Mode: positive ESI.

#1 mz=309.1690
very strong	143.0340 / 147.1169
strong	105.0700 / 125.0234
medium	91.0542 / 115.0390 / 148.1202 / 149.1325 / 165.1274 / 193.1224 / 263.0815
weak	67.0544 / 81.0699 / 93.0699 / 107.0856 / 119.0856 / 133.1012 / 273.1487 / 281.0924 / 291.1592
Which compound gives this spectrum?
Precursor loses C6H10O5 to 147.1169. Candidate ion formulas, none certain: C17H25O5+ 0.81. If C17H25O5+: fragments: 193.1224 C12H17O2+, 165.1274 C11H17O+, 149.1325 C11H17+, 147.1169 C11H15+, 143.0340 C6H7O4+, 125.0234 C6H5O3+, 115.0390 C5H7O3+, 105.0700 C8H9+, 91.0542 C7H7+. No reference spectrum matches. It comes off at 241 s.

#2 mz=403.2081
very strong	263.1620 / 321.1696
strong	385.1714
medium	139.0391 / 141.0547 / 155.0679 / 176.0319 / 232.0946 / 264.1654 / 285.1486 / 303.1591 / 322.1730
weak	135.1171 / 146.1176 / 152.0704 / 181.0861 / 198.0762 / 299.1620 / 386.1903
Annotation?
Fragments with one fitting formula: 141.0547 C7H9O3+, 139.0391 C7H7O3+. No confident formula. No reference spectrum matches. It comes off at 243 s.

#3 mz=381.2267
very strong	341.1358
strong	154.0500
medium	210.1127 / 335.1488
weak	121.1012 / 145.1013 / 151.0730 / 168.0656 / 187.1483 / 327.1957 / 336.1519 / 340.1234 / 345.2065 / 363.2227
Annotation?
Tentative composition C21H33O6+. This scan alone may not settle the call. Some main peaks are unassigned, so the spectrum may be mixed. It comes off at 244 s.

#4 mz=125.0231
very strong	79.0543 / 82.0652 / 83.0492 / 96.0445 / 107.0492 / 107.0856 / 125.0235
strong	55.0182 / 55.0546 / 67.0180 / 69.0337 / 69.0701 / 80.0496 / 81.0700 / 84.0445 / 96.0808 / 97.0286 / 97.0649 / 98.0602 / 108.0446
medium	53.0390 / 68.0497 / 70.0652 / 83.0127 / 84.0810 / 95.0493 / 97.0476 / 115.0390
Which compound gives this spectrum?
Precursor loses CO to 97.0286, C2H2O to 83.0127. Fragments with one fitting formula: 97.0286 C5H5O2+, 83.0127 C4H3O2+, 69.0337 C4H5O+, 67.0180 C4H3O+, 55.0182 C3H3O+, 53.0390 C4H5+. No confident formula. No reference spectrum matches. It comes off at 244 s.

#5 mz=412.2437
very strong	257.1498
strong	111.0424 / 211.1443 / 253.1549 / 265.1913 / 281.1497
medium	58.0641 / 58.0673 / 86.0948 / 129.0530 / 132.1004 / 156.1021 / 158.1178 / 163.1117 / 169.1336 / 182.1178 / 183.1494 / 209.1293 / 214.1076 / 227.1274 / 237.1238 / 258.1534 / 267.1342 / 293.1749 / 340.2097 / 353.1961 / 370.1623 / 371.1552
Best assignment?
Fragments with one fitting formula: 169.1336 C9H17N2O+, 163.1117 C11H15O+, 158.1178 C8H16NO2+, 156.1021 C8H14NO2+. No confident formula. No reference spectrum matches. It comes off at 244 s.

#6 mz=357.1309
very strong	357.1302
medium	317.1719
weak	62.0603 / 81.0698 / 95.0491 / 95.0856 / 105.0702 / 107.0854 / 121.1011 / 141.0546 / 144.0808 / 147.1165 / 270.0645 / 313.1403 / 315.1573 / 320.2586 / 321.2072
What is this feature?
Tentative composition C18H22NaO6+. This scan alone may not settle the call. It comes off at 245 s.

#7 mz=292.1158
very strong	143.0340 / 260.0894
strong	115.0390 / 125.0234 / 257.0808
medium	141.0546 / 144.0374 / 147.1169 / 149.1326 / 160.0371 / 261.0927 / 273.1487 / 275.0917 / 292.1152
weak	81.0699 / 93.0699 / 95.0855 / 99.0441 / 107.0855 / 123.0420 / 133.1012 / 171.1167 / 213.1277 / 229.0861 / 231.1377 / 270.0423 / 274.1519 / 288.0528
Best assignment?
Likely formula C13H19NO5 ([M+Na]+, ion C13H19NNaO5+). This scan alone may not settle the call. Confidence 0.76. It comes off at 245 s.
Annotated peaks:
- 292.1152 = C13H19NNaO5+ (precursor)
- 260.0894 = C12H15NNaO4+ loss of CH4O
- 160.0371 = C7H7NNaO2+ loss of C6H12O3
- 149.1326 = C11H17+ loss of C2H2NNaO5
- 147.1169 = C11H15+ loss of C2H4NNaO5
- 143.0340 = C6H7O4+ loss of C7H12NNaO
- 141.0546 = C7H9O3+ loss of C6H10NNaO2
- 125.0234 = C6H5O3+ loss of C7H14NNaO2
- 115.0390 = C5H7O3+ loss of C8H12NNaO2

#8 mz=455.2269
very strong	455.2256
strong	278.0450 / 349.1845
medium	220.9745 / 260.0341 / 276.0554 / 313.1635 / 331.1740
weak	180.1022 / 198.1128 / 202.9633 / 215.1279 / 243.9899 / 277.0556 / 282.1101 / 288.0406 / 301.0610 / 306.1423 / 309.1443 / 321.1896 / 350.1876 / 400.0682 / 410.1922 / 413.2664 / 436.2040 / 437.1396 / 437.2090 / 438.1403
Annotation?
Tentative composition C22H32N4NaO5+. This scan alone may not settle the call. It comes off at 246 s.

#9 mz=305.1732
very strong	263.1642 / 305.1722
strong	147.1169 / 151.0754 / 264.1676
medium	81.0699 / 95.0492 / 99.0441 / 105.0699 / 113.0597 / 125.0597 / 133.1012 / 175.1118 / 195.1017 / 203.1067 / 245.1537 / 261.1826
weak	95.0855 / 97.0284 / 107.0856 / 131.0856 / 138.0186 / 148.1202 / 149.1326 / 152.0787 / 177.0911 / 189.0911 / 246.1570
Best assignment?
Likely formula C16H26O4 ([M+Na]+, ion C16H26NaO4+). This scan alone may not settle the call. Confidence 0.86. It comes off at 246 s.
Annotated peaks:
- 305.1722 = C16H26NaO4+ (precursor)
- 263.1642 = C16H23O3+ loss of H3NaO
- 261.1826 = C15H26NaO2+ loss of CO2
- 245.1537 = C16H21O2+ loss of H5NaO2
- 203.1067 = C13H15O2+ loss of C3H11NaO2
- 195.1017 = C11H15O3+ loss of C5H11NaO
- 175.1118 = C12H15O+ loss of C4H11NaO3
- 151.0754 = C9H11O2+ loss of C7H15NaO2
- 147.1169 = C11H15+ loss of C5H11NaO4
- 133.1012 = C10H13+ loss of C6H13NaO4
- 125.0597 = C7H9O2+ loss of C9H17NaO2
- 113.0597 = C6H9O2+ loss of C10H17NaO2
- 105.0699 = C8H9+
- 99.0441 = C5H7O2+
- 95.0492 = C6H7O+
- 81.0699 = C6H9+

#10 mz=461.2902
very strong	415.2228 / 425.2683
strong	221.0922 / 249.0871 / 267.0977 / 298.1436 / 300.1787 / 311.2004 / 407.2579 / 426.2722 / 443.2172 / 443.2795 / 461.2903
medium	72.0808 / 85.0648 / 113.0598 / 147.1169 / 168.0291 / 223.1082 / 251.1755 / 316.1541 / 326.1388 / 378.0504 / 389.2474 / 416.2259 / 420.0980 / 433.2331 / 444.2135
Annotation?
Tentative composition C27H41O6+. It comes off at 247 s.

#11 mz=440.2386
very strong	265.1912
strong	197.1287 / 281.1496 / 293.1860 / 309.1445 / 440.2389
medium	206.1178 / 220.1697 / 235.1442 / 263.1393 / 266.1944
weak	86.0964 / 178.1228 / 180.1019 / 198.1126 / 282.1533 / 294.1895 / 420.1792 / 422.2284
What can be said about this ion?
Candidate ion formulas, none certain: C21H34N3O7+ 0.36. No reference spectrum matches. It comes off at 248 s.

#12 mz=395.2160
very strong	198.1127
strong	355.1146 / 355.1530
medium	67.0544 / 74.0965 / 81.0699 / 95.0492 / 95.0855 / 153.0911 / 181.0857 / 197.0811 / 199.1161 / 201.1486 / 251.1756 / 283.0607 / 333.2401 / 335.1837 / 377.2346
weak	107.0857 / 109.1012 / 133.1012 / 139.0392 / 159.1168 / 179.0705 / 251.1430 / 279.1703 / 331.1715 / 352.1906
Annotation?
Tentative composition C20H31N2O6+. Confidence 0.68. It comes off at 248 s.
Annotated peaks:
- 251.1756 = C14H23N2O2+ loss of C6H8O4
- 201.1486 = C11H21O3+ loss of C9H10N2O3
- 198.1127 = C10H16NO3+ loss of C10H15NO3
- 197.0811 = C10H13O4+ loss of C10H18N2O2
- 181.0857 = C10H13O3+
- 153.0911 = C9H13O2+
- 95.0855 = C7H11+
- 95.0492 = C6H7O+
- 81.0699 = C6H9+
- 74.0965 = C4H12N+
- 67.0544 = C5H7+

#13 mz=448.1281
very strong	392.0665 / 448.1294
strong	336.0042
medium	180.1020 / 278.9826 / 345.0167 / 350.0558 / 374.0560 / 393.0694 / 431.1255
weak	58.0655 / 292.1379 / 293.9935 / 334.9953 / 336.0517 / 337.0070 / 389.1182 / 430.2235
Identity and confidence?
Likely metal adduct ion. Confidence 0.50. It comes off at 248 s.

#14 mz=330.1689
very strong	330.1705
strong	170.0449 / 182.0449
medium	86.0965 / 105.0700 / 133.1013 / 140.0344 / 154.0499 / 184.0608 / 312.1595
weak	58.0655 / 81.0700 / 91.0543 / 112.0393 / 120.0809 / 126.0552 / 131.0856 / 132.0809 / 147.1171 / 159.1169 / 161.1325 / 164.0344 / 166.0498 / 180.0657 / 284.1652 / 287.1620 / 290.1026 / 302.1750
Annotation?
Likely formula C19H23NO4 ([M+H]+, ion C19H24NO4+). Confidence 0.81. It comes off at 248 s.
Annotated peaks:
- 330.1705 = C19H24NO4+ (precursor)
- 312.1595 = C19H22NO3+ loss of H2O
- 302.1750 = C18H24NO3+ loss of CO
- 284.1652 = C18H22NO2+ loss of CH2O2
- 184.0608 = C8H10NO4+ loss of C11H14
- 182.0449 = C8H8NO4+ loss of C11H16
- 180.0657 = C9H10NO3+ loss of C10H14O
- 170.0449 = C7H8NO4+ loss of C12H16
- 166.0498 = C8H8NO3+ loss of C11H16O
- 164.0344 = C8H6NO3+ loss of C11H18O
- 161.1325 = C12H17+ loss of C7H7NO4
- 159.1169 = C12H15+ loss of C7H9NO4
- 154.0499 = C7H8NO3+ loss of C12H16O
- 147.1171 = C11H15+ loss of C8H9NO4
- 140.0344 = C6H6NO3+ loss of C13H18O
- 133.1013 = C10H13+ loss of C9H11NO4
- 132.0809 = C9H10N+ loss of C10H14O4
- 131.0856 = C10H11+ loss of C9H13NO4
- 126.0552 = C6H8NO2+
- 120.0809 = C8H10N+
- 112.0393 = C5H6NO2+
- 105.0700 = C8H9+
- 91.0543 = C7H7+
- 86.0965 = C5H12N+
- 81.0700 = C6H9+
- 58.0655 = C3H8N+

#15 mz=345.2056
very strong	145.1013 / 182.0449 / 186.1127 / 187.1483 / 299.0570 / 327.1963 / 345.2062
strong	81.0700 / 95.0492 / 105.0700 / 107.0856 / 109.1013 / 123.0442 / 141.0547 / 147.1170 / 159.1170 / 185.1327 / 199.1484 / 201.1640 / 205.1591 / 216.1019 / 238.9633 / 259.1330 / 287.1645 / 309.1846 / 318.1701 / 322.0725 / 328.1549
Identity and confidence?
Precursor loses H2O to 327.1963, 2 H2O to 309.1846, C6H10O4 to 199.1484. Fragments with one fitting formula: 159.1170 C12H15+, 147.1170 C11H15+, 145.1013 C11H13+, 141.0547 C7H9O3+, 123.0442 C7H7O2+, 109.1013 C8H13+, 107.0856 C8H11+, 105.0700 C8H9+, 95.0492 C6H7O+, 81.0700 C6H9+. No confident formula. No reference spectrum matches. It comes off at 248 s.

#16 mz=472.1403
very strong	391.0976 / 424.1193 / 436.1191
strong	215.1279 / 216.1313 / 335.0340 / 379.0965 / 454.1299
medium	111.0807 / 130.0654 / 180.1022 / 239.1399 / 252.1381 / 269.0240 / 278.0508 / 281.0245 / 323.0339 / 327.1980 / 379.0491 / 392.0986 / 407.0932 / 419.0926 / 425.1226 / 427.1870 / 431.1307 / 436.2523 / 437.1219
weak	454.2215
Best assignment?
Precursor loses H2O to 454.1299, 2 H2O to 436.1191. Fragments with one fitting formula: 130.0654 C9H8N+. No confident formula. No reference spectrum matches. It comes off at 249 s.

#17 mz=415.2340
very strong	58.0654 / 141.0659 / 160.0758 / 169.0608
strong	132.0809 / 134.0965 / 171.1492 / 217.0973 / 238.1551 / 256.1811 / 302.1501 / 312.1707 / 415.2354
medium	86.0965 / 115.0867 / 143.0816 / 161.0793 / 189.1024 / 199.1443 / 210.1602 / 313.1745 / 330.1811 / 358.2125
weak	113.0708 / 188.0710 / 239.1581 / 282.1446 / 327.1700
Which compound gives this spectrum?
[M+H]+ of C22H30N4O4; a weak lead is Tentoxin, CC(C)CC1NC(=O)C(C)N(C)C(=O)CNC(=O)C(=Cc2ccccc2)N(C)C1=O or something close to it. Class: Carboxylic acids and derivatives. Confidence 0.67. It comes off at 249 s.
Annotated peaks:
- 415.2354 = C22H31N4O4+ (precursor)
- 358.2125 = C20H28N3O3+ loss of C2H3NO
- 330.1811 = C18H24N3O3+ loss of C4H7NO
- 312.1707 = C18H22N3O2+ loss of C4H9NO2
- 302.1501 = C16H20N3O3+ loss of C6H11NO
- 256.1811 = C16H22N3+ loss of C6H9NO4
- 238.1551 = C12H20N3O2+ loss of C10H11NO2
- 217.0973 = C12H13N2O2+ loss of C10H18N2O2
- 210.1602 = C11H20N3O+
- 199.1443 = C10H19N2O2+
- 189.1024 = C11H13N2O+
- 171.1492 = C9H19N2O+
- 169.0608 = C7H9N2O3+
- 160.0758 = C10H10NO+
- 143.0816 = C6H11N2O2+
- 141.0659 = C6H9N2O2+
- 134.0965 = C9H12N+
- 132.0809 = C9H10N+
- 115.0867 = C5H11N2O+
- 86.0965 = C5H12N+
- 58.0654 = C3H8N+
Chance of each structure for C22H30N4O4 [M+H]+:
- 67% Tentoxin, CC(C)CC1NC(=O)C(C)N(C)C(=O)CNC(=O)C(=Cc2ccccc2)N(C)C1=O
- 33% other

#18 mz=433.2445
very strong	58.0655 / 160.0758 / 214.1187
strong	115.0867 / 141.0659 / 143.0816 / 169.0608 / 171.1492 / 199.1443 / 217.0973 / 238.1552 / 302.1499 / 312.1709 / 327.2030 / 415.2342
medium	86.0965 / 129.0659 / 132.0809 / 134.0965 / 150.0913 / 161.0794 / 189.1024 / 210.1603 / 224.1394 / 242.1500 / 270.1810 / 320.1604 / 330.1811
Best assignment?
[M+H]+ of C22H32N4O5; a weak lead is CC(C)CC1NC(=O)C(C)N(C)C(=O)CNC(=O)C(C(O)c2ccccc2)N(C)C1=O or something close to it. Class: Carboxylic acids and derivatives. Confidence 0.66. It comes off at 249 s.
Annotated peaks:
- 415.2342 = C22H31N4O4+ loss of H2O
- 330.1811 = C18H24N3O3+ loss of C4H9NO2
- 327.2030 = C15H27N4O4+ loss of C7H6O
- 320.1604 = C16H22N3O4+ loss of C6H11NO
- 312.1709 = C18H22N3O2+ loss of C4H11NO3
- 302.1499 = C16H20N3O3+ loss of C6H13NO2
- 270.1810 = C13H24N3O3+ loss of C9H9NO2
- 242.1500 = C11H20N3O3+ loss of C11H13NO2
- 238.1552 = C12H20N3O2+ loss of C10H13NO3
- 224.1394 = C11H18N3O2+
- 217.0973 = C12H13N2O2+
- 214.1187 = C9H16N3O3+
- 210.1603 = C11H20N3O+
- 199.1443 = C10H19N2O2+
- 189.1024 = C11H13N2O+
- 171.1492 = C9H19N2O+
- 169.0608 = C7H9N2O3+
- 160.0758 = C10H10NO+
- 150.0913 = C9H12NO+
- 143.0816 = C6H11N2O2+
- 141.0659 = C6H9N2O2+
- 134.0965 = C9H12N+
- 132.0809 = C9H10N+
- 129.0659 = C5H9N2O2+
- 115.0867 = C5H11N2O+
- 86.0965 = C5H12N+
- 58.0655 = C3H8N+
Chance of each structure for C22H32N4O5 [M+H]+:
- 66% CC(C)CC1NC(=O)C(C)N(C)C(=O)CNC(=O)C(C(O)c2ccccc2)N(C)C1=O
- 34% other

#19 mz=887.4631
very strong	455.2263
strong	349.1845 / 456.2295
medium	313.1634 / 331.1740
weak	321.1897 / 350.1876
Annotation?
[2M+Na]+ of C22H32N4O5; a weak lead is CC(C)CC1NC(=O)C(C)N(C)C(=O)CNC(=O)C(C(O)c2ccccc2)N(C)C1=O or something close to it. Class: Carboxylic acids and derivatives. This ion alone may not settle the call. Confidence 0.60. It comes off at 249 s.
Annotated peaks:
- 331.1740 = C15H24N4NaO3+
- 313.1634 = C15H22N4NaO2+

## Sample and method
Organism: Alternaria
Mass spectrometer: Q Exactive
Preparation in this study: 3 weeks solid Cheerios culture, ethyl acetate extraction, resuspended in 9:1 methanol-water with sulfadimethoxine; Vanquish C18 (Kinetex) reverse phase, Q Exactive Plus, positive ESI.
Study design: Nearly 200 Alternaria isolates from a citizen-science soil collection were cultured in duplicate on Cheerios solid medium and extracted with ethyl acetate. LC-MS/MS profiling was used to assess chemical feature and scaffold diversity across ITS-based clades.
Material: fungal culture extract
Method: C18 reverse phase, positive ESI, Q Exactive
Extract: ethyl acetate
Time: 3 weeks
Data set: Chemical and Genetic Fungal Diversity
Accession: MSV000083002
